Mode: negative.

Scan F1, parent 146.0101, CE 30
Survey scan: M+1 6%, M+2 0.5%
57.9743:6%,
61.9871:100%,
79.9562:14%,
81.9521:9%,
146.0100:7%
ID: Reads as inorganic or metal-containing ion. Eluted at 12.1 min.

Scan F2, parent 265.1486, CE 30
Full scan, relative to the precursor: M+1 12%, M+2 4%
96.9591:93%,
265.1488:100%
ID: Composition C12H25O4S-; not identified further. This scan alone may not settle the call. Eluted at 12.1 min.

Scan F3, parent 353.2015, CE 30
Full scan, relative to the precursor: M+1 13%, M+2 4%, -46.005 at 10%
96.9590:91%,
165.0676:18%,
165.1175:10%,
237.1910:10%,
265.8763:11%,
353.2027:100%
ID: Best ion formula, uncertain: C16H33O6S-. This ion alone may not settle the call. Eluted at 12.1 min.

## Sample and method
Organism: Homo sapiens
Mass spectrometer: Thermo Q Exactive Orbitrap
Sample: method: negative mode, reversed phase; strain: 5637 bladder cancer cell line; treatment: normoxia (control); time: 24 h; material: cultured cells; chromatography: Reversed phase; Acquity UPLC HSS T3 (150 x 2.1mm,1.8um)
Data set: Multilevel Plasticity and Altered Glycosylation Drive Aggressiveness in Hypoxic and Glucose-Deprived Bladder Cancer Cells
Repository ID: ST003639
